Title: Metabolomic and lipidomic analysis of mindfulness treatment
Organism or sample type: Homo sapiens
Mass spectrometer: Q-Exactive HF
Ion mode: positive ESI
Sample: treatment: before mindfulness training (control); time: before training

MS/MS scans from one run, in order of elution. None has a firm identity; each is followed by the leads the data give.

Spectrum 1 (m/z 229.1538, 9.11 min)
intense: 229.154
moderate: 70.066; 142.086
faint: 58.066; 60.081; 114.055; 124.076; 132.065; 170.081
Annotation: Tentatively Tmap, CC(C(=O)N1CCCC1C(=O)[O-])[N+](C)(C)C or a related isomer (C11H21N2O3, [M]+). Class: Carboxylic acids and derivatives.
Structure candidates for C11H20N2O3 [M]+, most likely first: 44% Tmap, CC(C(=O)N1CCCC1C(=O)[O-])[N+](C)(C)C; 56% not listed
Annotated peaks: 58.066 C3H8N+ loss of C8H13NO3; 60.081 C3H10N+ loss of C8H11NO3; 70.066 C4H8N+ loss of C7H13NO3; 114.055 C5H8NO2+ loss of C6H13NO; 124.076 C7H10NO+ loss of C4H11NO2; 132.065 C5H10NO3+ loss of C6H11N; 142.086 C7H12NO2+ loss of C4H9NO; 170.081 C8H12NO3+ loss of C3H9N; 229.154 C11H21N2O3+ (precursor)

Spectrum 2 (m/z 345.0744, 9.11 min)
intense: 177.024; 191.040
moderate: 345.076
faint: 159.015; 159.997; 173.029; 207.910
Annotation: Ranked ion formulas (unconfirmed): C13H17N2O7S+, score 0.36.

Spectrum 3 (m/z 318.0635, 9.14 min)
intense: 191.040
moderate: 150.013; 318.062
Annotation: Ranked ion formulas (unconfirmed): C12H16NO7S+, score 0.81. The first would be C12H15NO7S as [M+H]+.

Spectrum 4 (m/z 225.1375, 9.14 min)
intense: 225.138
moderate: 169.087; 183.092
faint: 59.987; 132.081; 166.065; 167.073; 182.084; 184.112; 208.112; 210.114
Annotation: Likely formula C15H16N2 ([M+H]+, ion C15H17N2+).
Annotated peaks: 132.081 C9H10N+ loss of C6H7N; 166.065 C12H8N+ loss of C3H9N; 167.073 C12H9N+•; 182.084 C12H10N2+•; 183.092 C12H11N2+ loss of C3H6; 184.112 C13H14N+ loss of C2H3N; 208.112 C15H14N+ loss of NH3; 225.138 C15H17N2+ (precursor)

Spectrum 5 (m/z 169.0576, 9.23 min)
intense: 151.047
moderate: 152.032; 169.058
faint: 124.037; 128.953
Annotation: [M+Na]+ of C5H10N2O3, probably Glutamine, NC(=O)CCC(N)C(=O)O. Class: Carboxylic acids and derivatives.
Structure candidates for C5H10N2O3 [M+Na]+, most likely first: 80% Glutamine, NC(=O)CCC(N)C(=O)O; 20% not listed
Annotated peaks: 124.037 C4H7NNaO2+ loss of CH3NO; 151.047 C5H8N2NaO2+ loss of H2O; 152.032 C5H7NNaO3+ loss of NH3; 169.058 C5H10N2NaO3+ (precursor)

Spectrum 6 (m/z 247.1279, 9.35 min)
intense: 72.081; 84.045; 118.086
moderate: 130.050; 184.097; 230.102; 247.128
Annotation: [M+H]+ of C10H18N2O5, probably gamma-glutamylvaline, CC(C)C(NC(=O)CCC(N)C(=O)O)C(=O)O. Class: Carboxylic acids and derivatives.
Structure candidates for C10H18N2O5 [M+H]+, most likely first: 71% gamma-glutamylvaline, CC(C)C(NC(=O)CCC(N)C(=O)O)C(=O)O; 4% 2-amino-5-[[(1S)-1-carboxybutyl]amino]-5-oxopentanoic acid, CCCC(NC(=O)CCC(N)C(=O)O)C(=O)O; 25% not listed
Annotated peaks: 72.081 C4H10N+ valine immonium; 84.045 C4H6NO+ loss of C6H13NO4; 118.086 C5H12NO2+ from *NC(C(=O)O)C(C)C; 130.050 C5H8NO3+ from *C(=O)CCC(N)C(=O)O; 184.097 C9H14NO3+ loss of CH5NO2; 230.102 C10H16NO5+ loss of NH3; 247.128 C10H19N2O5+ (precursor)

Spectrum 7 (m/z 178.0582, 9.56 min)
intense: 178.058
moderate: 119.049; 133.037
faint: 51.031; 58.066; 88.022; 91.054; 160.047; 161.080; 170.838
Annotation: Ion formula C6H9N3NaO2+; adduct and structure open.

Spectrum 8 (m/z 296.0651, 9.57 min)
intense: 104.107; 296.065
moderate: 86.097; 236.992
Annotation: [M+K]+ of C8H20NO6P, probably Glycero-3-phosphocholine, C[N+](C)(C)CCOP(=O)([O-])OCC(O)CO. Class: Glycerophospholipids.
Structure candidates for C8H20NO6P [M+K]+, most likely first: 87% Glycero-3-phosphocholine, C[N+](C)(C)CCOP(=O)([O-])OCC(O)CO; 13% not listed
Annotated peaks: 86.097 C5H12N+; 104.107 C5H14NO+ choline; 236.992 C5H11KO6P+ from *CCOP(=O)([O-])OCC(O)CO; 296.065 C8H20KNO6P+ (precursor)

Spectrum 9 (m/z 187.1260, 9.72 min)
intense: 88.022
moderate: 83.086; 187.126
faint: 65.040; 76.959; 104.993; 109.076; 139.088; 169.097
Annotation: Tentatively 3-cyclohexyl-1,1-dimethylthiourea, CN(C)C(=S)NC1CCCCC1 or a related isomer (C9H18N2S, [M+H]+).
Structure candidates for C9H18N2S [M+H]+, most likely first: 43% 3-cyclohexyl-1,1-dimethylthiourea, CN(C)C(=S)NC1CCCCC1; 57% not listed
Annotated peaks: 83.086 C6H11+ loss of C3H8N2S; 88.022 C3H6NS+ loss of C6H13N; 109.076 C6H9N2+ loss of C3H10S; 187.126 C9H19N2S+ (precursor)

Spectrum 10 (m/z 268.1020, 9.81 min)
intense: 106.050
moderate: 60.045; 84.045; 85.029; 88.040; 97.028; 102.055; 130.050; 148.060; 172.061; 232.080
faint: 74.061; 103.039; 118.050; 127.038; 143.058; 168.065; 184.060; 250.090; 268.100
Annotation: [M+H]+ of C9H17NO8; best candidate, uncertain: O=C(O)C(CO)NC1OC(CO)C(O)C(O)C1O.
Structure candidates for C9H17NO8 [M+H]+, most likely first: 61% O=C(O)C(CO)NC1OC(CO)C(O)C(O)C1O; 6% O-(alpha-mannosyl)-serine, NC(COC1OC(CO)C(O)C(O)C1O)C(=O)O; 3% N-(1-Deoxy-1-fructosyl)serine, O=C(O)C(CO)NCC1(O)OC(CO)C(O)C1O; 30% not listed
Annotated peaks: 60.045 C2H6NO+; 74.061 C3H8NO+ loss of C6H10O7; 84.045 C4H6NO+ loss of C5H12O7; 85.029 C4H5O2+ loss of C5H13NO6; 88.040 C3H6NO2+ loss of C6H12O6; 97.028 C5H5O2+ loss of C4H13NO6; 102.055 C4H8NO2+ loss of C5H10O6; 106.050 C3H8NO3+ loss of C6H10O5; 118.050 C4H8NO3+ loss of C5H10O5; 127.038 C6H7O3+ loss of C3H11NO5; 130.050 C5H8NO3+ loss of C4H10O5; 148.060 C5H10NO4+ loss of C4H8O4; 172.061 C7H10NO4+ loss of C2H8O4; 184.060 C8H10NO4+ loss of CH8O4; 268.100 C9H18NO8+ (precursor)

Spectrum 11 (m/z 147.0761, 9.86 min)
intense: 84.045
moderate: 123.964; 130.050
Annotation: Likely formula C5H10N2O3 ([M+H]+, ion C5H11N2O3+).
Structure candidates for C5H10N2O3 [M+H]+, most likely first: 44% Glutamine, NC(=O)CCC(N)C(=O)O; 56% not listed
Annotated peaks: 84.045 C4H6NO+ loss of CH5NO2; 130.050 C5H8NO3+ loss of NH3

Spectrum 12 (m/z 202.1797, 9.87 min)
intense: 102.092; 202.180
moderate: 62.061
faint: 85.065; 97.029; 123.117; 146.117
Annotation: Tentatively 4-Hydroxy-1-(2-hydroxyethyl)-2,2,6,6-tetramethylpiperidine, CC1(C)CC(O)CC(C)(C)N1CCO or a related isomer (C11H23NO2, [M+H]+). Class: Piperidines.
Structure candidates for C11H23NO2 [M+H]+, most likely first: 39% 4-Hydroxy-1-(2-hydroxyethyl)-2,2,6,6-tetramethylpiperidine, CC1(C)CC(O)CC(C)(C)N1CCO; 4% 1-(2-hydroxyethyl)-2,2,5,6-tetramethylpiperidin-4-ol, CC1C(O)CC(C)(C)N(CCO)C1C; 4% 1-(2-hydroxyethyl)-2,2,5,5-tetramethylpiperidin-4-ol, CC1(C)CN(CCO)C(C)(C)CC1O; 53% not listed
Annotated peaks: 62.061 C2H8NO+ loss of C9H16O; 85.065 C5H9O+ loss of C6H15NO; 102.092 C5H12NO+ loss of C6H12O; 202.180 C11H24NO2+ (precursor)

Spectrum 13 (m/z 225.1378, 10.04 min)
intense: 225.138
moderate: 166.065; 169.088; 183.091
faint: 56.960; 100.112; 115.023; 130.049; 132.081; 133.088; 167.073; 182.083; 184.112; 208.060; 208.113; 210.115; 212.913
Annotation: Likely formula C15H16N2 ([M+H]+, ion C15H17N2+).
Annotated peaks: 132.081 C9H10N+ loss of C6H7N; 166.065 C12H8N+ loss of C3H9N; 167.073 C12H9N+•; 169.088 C12H11N+•; 182.083 C12H10N2+•; 183.091 C12H11N2+ loss of C3H6; 184.112 C13H14N+ loss of C2H3N; 208.113 C15H14N+ loss of NH3; 210.115 C14H14N2+•; 225.138 C15H17N2+ (precursor)

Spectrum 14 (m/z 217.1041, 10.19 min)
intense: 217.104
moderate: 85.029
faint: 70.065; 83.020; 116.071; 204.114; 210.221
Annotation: No confident match or formula.

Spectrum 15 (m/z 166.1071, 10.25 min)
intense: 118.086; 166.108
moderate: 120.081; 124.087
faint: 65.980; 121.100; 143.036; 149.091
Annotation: Best ion formula, uncertain: C6H16NO4+. The call may need more than this one scan.
Annotated peaks: 118.086 C5H12NO2+ loss of CH4O2; 166.108 C6H16NO4+ (precursor)
